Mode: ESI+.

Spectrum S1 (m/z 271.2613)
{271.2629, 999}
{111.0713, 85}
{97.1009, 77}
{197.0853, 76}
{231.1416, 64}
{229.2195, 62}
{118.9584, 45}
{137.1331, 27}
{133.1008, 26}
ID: Ion formula probably C17H35O2+. RT = 475 s

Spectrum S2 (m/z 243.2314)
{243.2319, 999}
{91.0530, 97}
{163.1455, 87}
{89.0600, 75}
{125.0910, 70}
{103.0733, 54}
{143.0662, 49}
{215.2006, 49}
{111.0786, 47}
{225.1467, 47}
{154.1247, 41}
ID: Likely formula C15H30O2 ([M+H]+, ion C15H31O2+). RT = 441 s

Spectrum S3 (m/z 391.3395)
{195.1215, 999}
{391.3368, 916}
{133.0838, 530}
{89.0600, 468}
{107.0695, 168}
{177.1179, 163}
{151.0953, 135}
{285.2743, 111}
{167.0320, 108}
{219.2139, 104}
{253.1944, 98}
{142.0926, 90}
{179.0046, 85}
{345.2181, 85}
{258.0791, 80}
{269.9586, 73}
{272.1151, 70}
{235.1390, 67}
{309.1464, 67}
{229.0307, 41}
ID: Low-mass fragments fit 107.0695 C4H11O3+, 89.0600 C4H9O2+. Possible markers: 89.0600 (polyethylene glycol unit). RT = 446 s

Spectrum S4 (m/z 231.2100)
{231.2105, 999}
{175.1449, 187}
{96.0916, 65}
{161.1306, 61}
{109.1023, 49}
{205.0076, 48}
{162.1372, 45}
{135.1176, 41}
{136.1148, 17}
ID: Ion formula probably C17H27+. This scan alone may not settle the call. RT = 444 s

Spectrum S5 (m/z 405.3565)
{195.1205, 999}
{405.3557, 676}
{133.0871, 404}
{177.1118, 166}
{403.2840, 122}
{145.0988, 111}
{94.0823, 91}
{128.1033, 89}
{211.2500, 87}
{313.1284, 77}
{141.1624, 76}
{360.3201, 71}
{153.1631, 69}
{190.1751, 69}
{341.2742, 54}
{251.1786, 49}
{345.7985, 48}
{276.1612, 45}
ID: Ion formula C23H49O5+; adduct and structure open. This scan alone may not settle the call. RT = 466 s

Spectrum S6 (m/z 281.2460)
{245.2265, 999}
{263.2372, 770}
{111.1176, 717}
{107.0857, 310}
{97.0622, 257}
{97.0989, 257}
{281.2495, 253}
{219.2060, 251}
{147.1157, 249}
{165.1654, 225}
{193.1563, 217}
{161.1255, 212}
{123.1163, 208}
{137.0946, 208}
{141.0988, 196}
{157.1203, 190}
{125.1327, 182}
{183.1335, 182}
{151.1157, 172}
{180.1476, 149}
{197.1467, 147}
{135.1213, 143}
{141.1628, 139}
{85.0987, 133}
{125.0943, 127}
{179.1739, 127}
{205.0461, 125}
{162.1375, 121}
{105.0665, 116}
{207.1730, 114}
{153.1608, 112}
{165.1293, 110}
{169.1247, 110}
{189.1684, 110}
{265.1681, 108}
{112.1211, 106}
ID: Ion formula C18H33O2+; adduct and structure open. RT = 446 s

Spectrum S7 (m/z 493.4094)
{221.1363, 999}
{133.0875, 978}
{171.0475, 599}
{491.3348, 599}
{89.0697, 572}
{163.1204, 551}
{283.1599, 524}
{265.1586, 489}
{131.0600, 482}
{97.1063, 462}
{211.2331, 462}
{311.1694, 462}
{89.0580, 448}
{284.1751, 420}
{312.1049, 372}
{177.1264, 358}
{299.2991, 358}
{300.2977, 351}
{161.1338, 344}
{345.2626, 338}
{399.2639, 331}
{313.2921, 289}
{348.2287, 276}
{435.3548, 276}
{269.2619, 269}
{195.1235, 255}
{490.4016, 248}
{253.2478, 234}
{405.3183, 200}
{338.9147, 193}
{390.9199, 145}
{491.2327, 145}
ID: Ion formula probably C27H57O7+. Some main peaks are unassigned, so the spectrum may be mixed. RT = 463 s

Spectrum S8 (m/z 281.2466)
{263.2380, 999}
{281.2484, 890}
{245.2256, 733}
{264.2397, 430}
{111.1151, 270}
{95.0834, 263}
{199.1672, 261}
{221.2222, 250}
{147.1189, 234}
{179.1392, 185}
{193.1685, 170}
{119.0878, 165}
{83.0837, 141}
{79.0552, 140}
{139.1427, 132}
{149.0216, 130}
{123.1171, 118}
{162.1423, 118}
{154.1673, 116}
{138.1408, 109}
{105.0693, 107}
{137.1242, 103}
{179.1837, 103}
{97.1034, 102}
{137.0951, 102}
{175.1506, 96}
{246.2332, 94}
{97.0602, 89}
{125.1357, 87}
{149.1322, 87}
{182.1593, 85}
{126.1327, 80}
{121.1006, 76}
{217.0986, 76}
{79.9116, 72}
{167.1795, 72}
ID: Ion formula C18H33O2+; adduct and structure open. RT = 450 s

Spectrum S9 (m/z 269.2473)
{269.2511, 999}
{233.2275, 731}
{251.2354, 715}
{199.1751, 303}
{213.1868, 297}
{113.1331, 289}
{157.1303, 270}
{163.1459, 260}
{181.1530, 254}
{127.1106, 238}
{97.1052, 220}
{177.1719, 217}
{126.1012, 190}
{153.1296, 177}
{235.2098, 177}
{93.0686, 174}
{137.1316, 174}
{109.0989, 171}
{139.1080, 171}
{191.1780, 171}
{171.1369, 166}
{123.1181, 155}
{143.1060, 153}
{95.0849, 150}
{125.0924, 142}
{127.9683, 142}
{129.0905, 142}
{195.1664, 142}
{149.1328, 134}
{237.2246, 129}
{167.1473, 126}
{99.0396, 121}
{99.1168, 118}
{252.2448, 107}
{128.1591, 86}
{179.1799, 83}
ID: Mass differences fit H2O to 251.2354, 2 H2O to 233.2275. Low-mass fragments fit 113.1331 C8H17+, 99.1168 C7H15+. RT = 448 s

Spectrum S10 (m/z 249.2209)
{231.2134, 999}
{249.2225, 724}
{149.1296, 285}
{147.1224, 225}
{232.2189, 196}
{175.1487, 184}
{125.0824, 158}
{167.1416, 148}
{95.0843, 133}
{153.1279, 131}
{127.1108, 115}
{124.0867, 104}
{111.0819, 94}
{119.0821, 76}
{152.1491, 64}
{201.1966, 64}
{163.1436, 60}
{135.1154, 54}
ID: Likely formula C17H28O ([M+H]+, ion C17H29O+). RT = 445 s

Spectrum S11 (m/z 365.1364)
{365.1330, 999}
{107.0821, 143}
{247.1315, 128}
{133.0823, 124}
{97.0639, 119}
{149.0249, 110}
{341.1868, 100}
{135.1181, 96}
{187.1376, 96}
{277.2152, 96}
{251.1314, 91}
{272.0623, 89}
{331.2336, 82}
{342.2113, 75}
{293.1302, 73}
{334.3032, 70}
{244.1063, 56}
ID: Ion formula probably C20H22NaO5+. This scan alone may not settle the call. RT = 476 s

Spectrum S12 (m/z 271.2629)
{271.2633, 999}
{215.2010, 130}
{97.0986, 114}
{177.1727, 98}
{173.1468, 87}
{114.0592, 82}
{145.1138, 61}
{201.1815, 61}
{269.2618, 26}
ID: Likely formula C17H34O2 ([M+H]+, ion C17H35O2+). RT = 477 s

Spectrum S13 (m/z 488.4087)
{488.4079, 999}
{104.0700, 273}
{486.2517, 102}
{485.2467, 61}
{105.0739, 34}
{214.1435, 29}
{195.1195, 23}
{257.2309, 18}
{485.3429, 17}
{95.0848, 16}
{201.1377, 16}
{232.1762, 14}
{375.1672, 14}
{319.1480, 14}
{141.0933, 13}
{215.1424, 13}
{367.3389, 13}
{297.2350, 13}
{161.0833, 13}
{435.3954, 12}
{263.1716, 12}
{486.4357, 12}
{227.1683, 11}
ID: Ion formula probably C31H54NO3+. Estimated probability 0.60. RT = 437 s.
Candidates for C31H53NO3 [M+H]+, with the chance of each: CC(CCCC(C)(C)O)C1CCC2C3CC=C4CC(OCC(=O)N(C)C)CCC4(C)C3CCC12C (10%); something else (90%)
Annotated peaks: m/z 95.0848 C7H11+; m/z 104.0700 C4H10NO2+; m/z 214.1435 C11H20NO3+; m/z 215.1424 C15H19O+; m/z 488.4079 precursor

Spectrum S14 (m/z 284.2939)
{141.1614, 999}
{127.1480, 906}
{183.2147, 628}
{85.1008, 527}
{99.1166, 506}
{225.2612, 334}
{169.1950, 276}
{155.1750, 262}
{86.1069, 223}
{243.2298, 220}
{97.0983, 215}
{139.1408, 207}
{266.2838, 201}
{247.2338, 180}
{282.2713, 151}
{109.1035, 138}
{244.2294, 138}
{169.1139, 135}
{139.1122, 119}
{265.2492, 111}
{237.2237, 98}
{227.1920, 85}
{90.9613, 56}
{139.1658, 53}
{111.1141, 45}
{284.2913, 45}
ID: Likely formula C18H37NO ([M+H]+, ion C18H38NO+). Some main peaks are unassigned, so the spectrum may be mixed. RT = 481 s

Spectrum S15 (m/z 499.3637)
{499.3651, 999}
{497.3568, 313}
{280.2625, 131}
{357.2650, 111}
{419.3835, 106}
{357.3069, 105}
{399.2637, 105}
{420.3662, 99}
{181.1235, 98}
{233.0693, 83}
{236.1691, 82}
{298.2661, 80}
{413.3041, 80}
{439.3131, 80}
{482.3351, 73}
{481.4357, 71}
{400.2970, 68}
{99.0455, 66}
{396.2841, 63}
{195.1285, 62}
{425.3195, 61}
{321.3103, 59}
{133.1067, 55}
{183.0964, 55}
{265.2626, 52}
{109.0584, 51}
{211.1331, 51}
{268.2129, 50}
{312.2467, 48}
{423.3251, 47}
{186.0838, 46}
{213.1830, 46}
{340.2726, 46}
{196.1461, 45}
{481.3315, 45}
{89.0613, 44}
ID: Mass differences fit NH3 to 482.3351. RT = 477 s

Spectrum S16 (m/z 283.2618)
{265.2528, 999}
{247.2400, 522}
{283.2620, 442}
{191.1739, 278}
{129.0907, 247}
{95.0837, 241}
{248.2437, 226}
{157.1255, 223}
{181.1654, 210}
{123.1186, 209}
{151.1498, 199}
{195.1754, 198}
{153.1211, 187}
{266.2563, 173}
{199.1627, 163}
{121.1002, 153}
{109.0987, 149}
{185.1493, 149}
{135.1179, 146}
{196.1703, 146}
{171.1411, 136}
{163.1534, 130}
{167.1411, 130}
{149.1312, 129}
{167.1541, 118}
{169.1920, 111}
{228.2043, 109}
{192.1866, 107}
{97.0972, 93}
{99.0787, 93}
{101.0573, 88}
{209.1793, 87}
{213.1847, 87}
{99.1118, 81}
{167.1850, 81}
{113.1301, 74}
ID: Ion formula C18H35O2+; adduct and structure open. Some main peaks are unassigned, so the spectrum may be mixed. RT = 468 s

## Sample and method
Source: Homo sapiens
Instrument: maXis
Preparation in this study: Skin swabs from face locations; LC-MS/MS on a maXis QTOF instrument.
Time: day 1, 8 hours after first use
Material: facial skin swab
Treatment: Colgate facial cleanser
Data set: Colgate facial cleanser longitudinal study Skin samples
